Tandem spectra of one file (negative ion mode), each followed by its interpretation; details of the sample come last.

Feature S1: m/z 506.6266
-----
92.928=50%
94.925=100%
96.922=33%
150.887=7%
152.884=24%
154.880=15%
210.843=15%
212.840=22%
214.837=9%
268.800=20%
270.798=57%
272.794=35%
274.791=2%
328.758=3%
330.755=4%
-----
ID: Likely inorganic or metal-containing ion. Retention time: 412 s. Collision energy 37.

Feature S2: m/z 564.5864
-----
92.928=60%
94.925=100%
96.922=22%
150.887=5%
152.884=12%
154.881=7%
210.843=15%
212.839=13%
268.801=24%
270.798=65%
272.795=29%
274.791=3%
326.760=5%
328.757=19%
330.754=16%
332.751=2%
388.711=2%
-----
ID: Likely inorganic or metal-containing ion. Retention time: 412 s. Collision energy 37.

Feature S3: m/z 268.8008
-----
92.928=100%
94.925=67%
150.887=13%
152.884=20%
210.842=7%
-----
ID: Likely inorganic or metal-containing ion. Retention time: 416 s. Collision energy 37.

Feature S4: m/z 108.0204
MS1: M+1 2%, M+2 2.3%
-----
59.748=10%
65.014=11% = C3HN2- (loss of HNCO)
71.794=10%
72.819=15%
75.862=11%
86.600=11%
90.010=100% = C4N3- (loss of H2O)
108.021=18% = C4H2N3O- (precursor)
-----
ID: Likely formula C4H3N3O ([M-H]-, ion C4H2N3O-). Retention time: 458 s. Collision energy 37.
Chance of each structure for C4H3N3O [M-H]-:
0.20 2-[amino(hydroxy)methylidene]propanedinitrile, N#CC(C#N)=C(N)O
0.11 N#CCC(C#N)=NO (in silico)
0.07 2-[(hydroxyamino)methylidene]propanedinitrile, N#CC(C#N)=CNO
0.62 none of these

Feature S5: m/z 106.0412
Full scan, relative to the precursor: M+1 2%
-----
50.853=3%
52.373=3%
54.141=4%
65.014=17% = C3HN2- (loss of C2H3N)
79.030=5% = C4H3N2- (loss of HCN)
96.288=3%
102.261=3%
106.041=100% = C5H4N3- (precursor)
-----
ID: The ion is C5H4N3-. Retention time: 458 s. Collision energy 37.

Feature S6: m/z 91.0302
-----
50.003=11% = C3N- (loss of C2H3N)
64.019=11% = C4H2N- (loss of HCN)
74.402=8%
91.030=100% = C5H3N2- (precursor)
-----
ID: Likely formula C5H4N2 ([M-H]-, ion C5H3N2-). The spectrum may be mixed. Retention time: 495 s. Collision energy 37.
Chance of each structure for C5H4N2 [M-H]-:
0.29 Pyrrole-2-carbonitrile, N#Cc1ccc[nH]1
0.04 1H-pyrrole-3-carbonitrile, N#Cc1cc[nH]c1
0.67 none of these

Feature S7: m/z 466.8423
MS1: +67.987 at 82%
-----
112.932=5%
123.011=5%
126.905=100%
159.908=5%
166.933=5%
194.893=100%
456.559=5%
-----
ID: Likely inorganic or metal-containing ion. Retention time: 495 s. Collision energy 37.

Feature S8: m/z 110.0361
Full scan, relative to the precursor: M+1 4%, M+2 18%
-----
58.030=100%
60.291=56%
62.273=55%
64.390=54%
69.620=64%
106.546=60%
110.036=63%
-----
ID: The ion is C4H4N3O-. This ion alone may not settle the call. Much of the strong signal is not assigned to this ion. Retention time: 503 s. Collision energy 37.

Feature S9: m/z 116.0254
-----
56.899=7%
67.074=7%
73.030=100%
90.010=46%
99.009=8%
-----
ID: The ion is C6H2N3-. This scan alone may not settle the call. Much of the strong signal is not assigned to this ion. The spectrum may be mixed. Retention time: 518 s. Collision energy 37.

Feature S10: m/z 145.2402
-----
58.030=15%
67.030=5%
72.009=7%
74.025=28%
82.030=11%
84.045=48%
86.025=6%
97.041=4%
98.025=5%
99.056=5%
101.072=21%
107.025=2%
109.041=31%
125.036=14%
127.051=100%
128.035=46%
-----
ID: Formula: undetermined. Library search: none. The spectrum may be mixed. Retention time: 532 s. Collision energy 37.

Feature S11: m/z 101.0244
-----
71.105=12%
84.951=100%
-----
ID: Best ion formula, uncertain: C4H5O3-. The spectrum may be mixed. Retention time: 543 s. Collision energy 37.

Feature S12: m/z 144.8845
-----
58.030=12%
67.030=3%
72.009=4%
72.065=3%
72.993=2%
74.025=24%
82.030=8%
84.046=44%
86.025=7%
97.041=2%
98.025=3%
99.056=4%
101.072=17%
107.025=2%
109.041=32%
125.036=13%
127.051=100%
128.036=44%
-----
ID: Formula: undetermined. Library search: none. The spectrum may be mixed. Retention time: 549 s. Collision energy 37.

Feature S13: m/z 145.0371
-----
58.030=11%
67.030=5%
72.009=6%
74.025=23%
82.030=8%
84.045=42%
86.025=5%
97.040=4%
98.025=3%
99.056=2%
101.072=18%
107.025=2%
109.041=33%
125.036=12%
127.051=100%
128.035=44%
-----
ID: Formula: undetermined. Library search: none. The spectrum may be mixed. Retention time: 558 s. Collision energy 37.

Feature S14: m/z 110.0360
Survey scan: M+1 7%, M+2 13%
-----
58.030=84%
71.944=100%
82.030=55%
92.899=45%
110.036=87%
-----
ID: Likely formula C4H5N3O ([M-H]-, ion C4H4N3O-). Retention time: 580 s. Collision energy 37.

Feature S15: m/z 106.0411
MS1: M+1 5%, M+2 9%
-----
52.442=10%
58.510=10%
58.598=10%
60.471=10%
66.035=19% = C4H4N- (loss of CN2)
71.224=54%
90.010=100% = C4N3- (loss of CH4)
90.971=10%
92.529=11%
102.615=10%
-----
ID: The ion is C5H4N3-. Retention time: 582 s. Collision energy 37.

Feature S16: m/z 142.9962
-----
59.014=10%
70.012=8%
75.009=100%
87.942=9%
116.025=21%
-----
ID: Formula: undetermined. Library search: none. The spectrum may be mixed. Retention time: 583 s. Collision energy 37.

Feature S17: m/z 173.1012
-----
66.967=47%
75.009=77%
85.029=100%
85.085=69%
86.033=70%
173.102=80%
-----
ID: The ion is C8H14NO3-. The selected precursor is its M+1 isotope peak. Retention time: 590 s. Collision energy 37.

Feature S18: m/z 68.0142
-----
50.003=91% = C3N- (loss of H2O)
65.778=2%
65.998=3%
68.014=100% = C3H2NO- (precursor)
-----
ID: The ion is C3H2NO-. This ion alone may not settle the call. Retention time: 591 s. Collision energy 37.

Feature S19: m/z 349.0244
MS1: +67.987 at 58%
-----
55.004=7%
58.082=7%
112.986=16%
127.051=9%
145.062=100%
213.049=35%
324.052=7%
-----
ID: Formula: undetermined. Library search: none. Retention time: 595 s. Collision energy 37.

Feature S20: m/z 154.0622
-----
82.008=7%
93.046=48% = C5H5N2- (loss of CH3NO2)
110.073=9% = C5H8N3- (loss of CO2)
116.999=8%
120.070=6%
137.036=31% = C6H5N2O2- (loss of NH3)
154.062=100% = C6H8N3O2- (precursor)
-----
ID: Likely histidine, NC(Cc1c[nH]cn1)C(=O)O or a close isomer (C6H9N3O2, [M-H]-). Likely class: Carboxylic acids and derivatives. Retention time: 597 s. Collision energy 37.
Chance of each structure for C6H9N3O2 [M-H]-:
0.37 histidine, NC(Cc1c[nH]cn1)C(=O)O
0.10 NC(Cc1cn2n1C2)C(=O)O
0.53 none of these

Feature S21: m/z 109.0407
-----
67.030=100% = C3H3N2- (loss of C2H2O)
91.351=14%
103.951=18%
109.041=58% = C5H5N2O- (precursor)
-----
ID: Likely formula C5H6N2O ([M-H]-, ion C5H5N2O-). Retention time: 603 s. Collision energy 37.
Chance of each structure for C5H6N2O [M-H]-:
0.12 1-Acetylimidazole, CC(=O)n1ccnc1
0.05 1-(2H-imidazol-2-yl)ethanone, CC(=O)C1N=CC=N1
0.83 none of these

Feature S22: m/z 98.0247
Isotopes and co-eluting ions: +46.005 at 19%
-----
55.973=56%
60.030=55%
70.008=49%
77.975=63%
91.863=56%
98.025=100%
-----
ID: Best ion formula, uncertain: C4H4NO2-. Much of the strong signal is not assigned to this ion. Retention time: 603 s. Collision energy 37.

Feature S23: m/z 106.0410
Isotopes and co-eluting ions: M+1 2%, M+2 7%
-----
63.789=3%
65.014=22% = C3HN2- (loss of C2H3N)
66.601=3%
71.651=3%
72.373=7%
72.389=3%
79.030=5% = C4H3N2- (loss of HCN)
106.041=100% = C5H4N3- (precursor)
-----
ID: The ion is C5H4N3-. Retention time: 609 s. Collision energy 37.

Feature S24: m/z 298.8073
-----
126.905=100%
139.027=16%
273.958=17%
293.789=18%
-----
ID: Likely inorganic or metal-containing ion. Retention time: 615 s. Collision energy 37.

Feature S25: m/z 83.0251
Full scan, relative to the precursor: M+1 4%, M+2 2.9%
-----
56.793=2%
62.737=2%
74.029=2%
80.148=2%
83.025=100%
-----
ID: The ion is C3H3N2O-. This scan alone may not settle the call. Retention time: 631 s. Collision energy 37.

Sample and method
Sample origin: Mus musculus
Acquired on: Thermo Q Exactive Plus Orbitrap
Preparation in this study: Hepatocytes extracted on dry ice with 80:20 methanol:water, dried, reconstituted in acetonitrile:methanol:water; mixed mode HILICpak VT50 2D column, Q Exactive Plus, negative ESI, full MS 65-975 m/z.
Treatment: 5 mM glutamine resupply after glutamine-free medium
Genotype: GLS2 knockout
Time: 60 min after glutamine
Material: primary hepatocytes
Run details: chromatography: Other; HILICpak VT50 2D column (150 mm x 2.0 mm, 5 µm particle size, Shodex, Japan)
Study: GLS2KO vs WT mouse hepatocytes
Repository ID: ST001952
